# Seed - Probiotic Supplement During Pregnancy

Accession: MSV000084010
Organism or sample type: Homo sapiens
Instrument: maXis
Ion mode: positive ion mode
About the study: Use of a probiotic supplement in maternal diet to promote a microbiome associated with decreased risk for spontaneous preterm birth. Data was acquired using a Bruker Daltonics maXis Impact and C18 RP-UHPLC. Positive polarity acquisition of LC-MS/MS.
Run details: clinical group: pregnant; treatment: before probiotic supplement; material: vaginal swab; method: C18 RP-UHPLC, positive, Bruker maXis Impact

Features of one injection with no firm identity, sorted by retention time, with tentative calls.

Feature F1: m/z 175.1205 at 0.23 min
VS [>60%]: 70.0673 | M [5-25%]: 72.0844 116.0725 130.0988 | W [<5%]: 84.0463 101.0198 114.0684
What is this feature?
Likely Arginine, NC(N)=NCCCC(N)C(=O)O (C6H14N4O2, [M+H]+). Class: Carboxylic acids and derivatives. Confidence 0.83.
Chance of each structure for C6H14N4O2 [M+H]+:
  Arginine, NC(N)=NCCCC(N)C(=O)O, p=0.83
  none of these, p=0.17
Fragment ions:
  130.0988 C5H12N3O+ loss of CH3NO
  116.0725 C5H10NO2+ from *CCCC(N)C(=O)O
  114.0684 C4H8N3O+ loss of C2H7NO
  84.0463 C4H6NO+ loss of C2H9N3O
  70.0673 C4H8N+

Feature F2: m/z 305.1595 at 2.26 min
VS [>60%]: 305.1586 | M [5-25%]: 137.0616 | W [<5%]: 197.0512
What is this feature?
Likely Hexaethylene glycol, OCCOCCOCCOCCOCCOCCO (C12H26O7, [M+Na]+). This ion alone may not settle the call. Confidence 0.78.
Fragment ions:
  305.1586 C12H26NaO7+ (precursor)
  137.0616 C8H9O2+

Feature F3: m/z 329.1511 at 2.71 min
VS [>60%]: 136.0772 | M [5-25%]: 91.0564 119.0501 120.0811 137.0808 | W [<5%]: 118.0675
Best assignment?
Ion formula probably C15H25N2O4S+. Confidence 0.67.
Fragment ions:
  136.0772 C8H10NO+
  120.0811 C8H10N+
  119.0501 C8H7O+
  91.0564 C7H7+

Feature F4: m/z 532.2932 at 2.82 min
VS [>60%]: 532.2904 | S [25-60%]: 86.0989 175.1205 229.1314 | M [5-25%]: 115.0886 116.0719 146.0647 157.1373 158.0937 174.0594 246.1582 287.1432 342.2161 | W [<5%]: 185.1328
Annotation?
Ion formula probably C22H42N7O6S+. Confidence 0.66.
Fragment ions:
  532.2904 C22H42N7O6S+ (precursor)
  246.1582 C9H20N5O3+
  229.1314 C9H17N4O3+
  185.1328 C14H17+
  175.1205 C6H15N4O2+
  174.0594 C7H12NO2S+
  158.0937 C6H12N3O2+
  146.0647 C6H12NOS+
  116.0719 C5H10NO2+
  115.0886 C5H11N2O+
  86.0989 C5H12N+

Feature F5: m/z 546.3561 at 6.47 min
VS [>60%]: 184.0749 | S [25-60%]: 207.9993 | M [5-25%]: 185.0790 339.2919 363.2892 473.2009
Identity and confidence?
Ion C28H53NO7P+, likely [M+H]+ of C28H52NO7P; structure open. Class: Glycerophospholipids. Confidence 0.76.
Fragment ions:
  363.2892 C23H39O3+
  339.2919 C21H39O3+
  184.0749 C5H15NO4P+

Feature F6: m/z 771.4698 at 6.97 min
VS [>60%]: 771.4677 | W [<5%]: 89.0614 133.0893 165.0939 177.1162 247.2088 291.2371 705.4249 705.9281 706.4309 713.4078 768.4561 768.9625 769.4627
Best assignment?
Low-mass fragments fit 89.0614 C4H9O2+. Often a marker: 89.0614 (polyethylene glycol unit); isomers are possible.

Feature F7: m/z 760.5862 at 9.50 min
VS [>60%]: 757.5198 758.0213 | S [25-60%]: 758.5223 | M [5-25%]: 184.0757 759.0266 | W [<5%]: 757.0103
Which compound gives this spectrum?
Composition C42H83NO8P+; not identified further. Much of the strong signal is not assigned to this ion.
